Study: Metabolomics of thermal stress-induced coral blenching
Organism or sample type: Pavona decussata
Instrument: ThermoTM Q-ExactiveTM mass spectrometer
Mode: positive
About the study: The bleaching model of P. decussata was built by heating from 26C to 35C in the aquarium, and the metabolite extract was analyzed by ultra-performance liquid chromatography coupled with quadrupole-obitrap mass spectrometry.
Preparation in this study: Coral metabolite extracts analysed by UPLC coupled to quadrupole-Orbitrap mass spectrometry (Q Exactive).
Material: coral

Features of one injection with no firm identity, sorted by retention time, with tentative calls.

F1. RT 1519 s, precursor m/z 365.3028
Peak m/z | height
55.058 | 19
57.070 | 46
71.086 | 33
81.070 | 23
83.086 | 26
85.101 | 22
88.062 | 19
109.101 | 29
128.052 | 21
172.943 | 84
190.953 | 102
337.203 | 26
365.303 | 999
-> The ion is C21H42NaO3+. This ion alone may not settle the call.

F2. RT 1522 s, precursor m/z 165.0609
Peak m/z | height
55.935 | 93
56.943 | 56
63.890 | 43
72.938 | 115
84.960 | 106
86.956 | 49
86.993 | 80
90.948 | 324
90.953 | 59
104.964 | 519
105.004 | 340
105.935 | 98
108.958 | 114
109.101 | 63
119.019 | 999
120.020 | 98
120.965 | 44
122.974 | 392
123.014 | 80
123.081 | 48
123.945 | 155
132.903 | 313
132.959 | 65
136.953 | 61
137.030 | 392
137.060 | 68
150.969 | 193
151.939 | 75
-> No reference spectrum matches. No confident formula. Neutral losses: C2H4 to 137.030, C2H6O to 119.019.

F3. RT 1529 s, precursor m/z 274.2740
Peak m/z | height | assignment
54.897 | 11 | 
57.071 | 19 | C4H9+
71.086 | 15 | C5H11+
84.960 | 22 | 
88.076 | 12 | C4H10NO+
101.038 | 12 | 
184.869 | 12 | 
256.263 | 14 | C16H34NO+
274.274 | 999 | C16H36NO2+ (precursor)
-> The ion is C16H36NO2+.
Ranked candidates: 0.30 Palmitic acid, CCCCCCCCCCCCCCCC(=O)O as [M+NH4]+ | 0.09 Lauryldiethanolamine, CCCCCCCCCCCCN(CCO)CCO as [M+H]+ | 0.61 something else

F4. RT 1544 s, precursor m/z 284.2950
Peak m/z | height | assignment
55.055 | 18 | C4H7+
57.071 | 105 | C4H9+
69.070 | 29 | C5H9+
70.066 | 37 | C4H8N+
71.086 | 60 | C5H11+
83.008 | 18 | 
83.086 | 44 | C6H11+
84.081 | 40 | C5H10N+
85.101 | 42 | C6H13+
89.060 | 24 | 
95.086 | 25 | C7H11+
97.101 | 38 | C7H13+
109.101 | 25 | C8H13+
159.138 | 56 | 
241.842 | 16 | 
264.203 | 16 | 
265.259 | 17 | 
284.295 | 999 | C18H38NO+ (precursor)
-> C18H38NO+; most likely C18H37NO as [M+H]+. No structure assigned.
Ranked candidates for C18H37NO [M+H]+: 0.15 N-octadecylidenehydroxylamine, CCCCCCCCCCCCCCCCCC=NO | 0.85 something else

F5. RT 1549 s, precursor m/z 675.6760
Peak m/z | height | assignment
57.071 | 76 | C4H9+
69.070 | 97 | C5H9+
71.086 | 68 | C5H11+
81.070 | 87 | C6H9+
83.086 | 134 | C6H11+
85.102 | 34 | 
95.086 | 103 | C7H11+
97.065 | 31 | 
97.101 | 160 | C7H13+
100.076 | 46 | C5H10NO+
107.086 | 30 | 
109.101 | 79 | C8H13+
111.081 | 39 | 
111.117 | 99 | C8H15+
114.092 | 58 | C6H12NO+
121.101 | 58 | C9H13+
123.117 | 54 | C9H15+
125.096 | 30 | 
125.133 | 41 | C9H17+
128.107 | 43 | C7H14NO+
135.117 | 78 | C10H15+
142.123 | 35 | 
149.133 | 70 | C11H17+
163.148 | 39 | 
303.304 | 151 | C22H39+
321.315 | 265 | C22H41O+
338.342 | 999 | C22H44NO+
339.345 | 104 | 
-> Tentative composition C44H87N2O2+.

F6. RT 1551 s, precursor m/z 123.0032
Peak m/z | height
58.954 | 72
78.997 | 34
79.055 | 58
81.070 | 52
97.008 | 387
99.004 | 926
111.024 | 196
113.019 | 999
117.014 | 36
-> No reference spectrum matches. No confident formula.

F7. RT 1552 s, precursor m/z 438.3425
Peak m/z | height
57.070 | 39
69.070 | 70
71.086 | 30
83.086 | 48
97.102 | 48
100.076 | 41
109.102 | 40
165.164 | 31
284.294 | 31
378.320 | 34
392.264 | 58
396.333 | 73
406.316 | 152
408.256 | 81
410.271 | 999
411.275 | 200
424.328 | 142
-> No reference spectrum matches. No confident formula. Neutral losses: CH4O to 406.316. By mass alone: 69.070 C5H9+.

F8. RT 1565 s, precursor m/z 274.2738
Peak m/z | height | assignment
57.070 | 14 | C4H9+
88.076 | 16 | C4H10NO+
118.974 | 10 | 
274.274 | 999 | C16H36NO2+ (precursor)
-> The ion is C16H36NO2+.
Ranked candidates: 0.30 Palmitic acid, CCCCCCCCCCCCCCCC(=O)O as [M+NH4]+ | 0.08 Lauryldiethanolamine, CCCCCCCCCCCCN(CCO)CCO as [M+H]+ | 0.62 something else
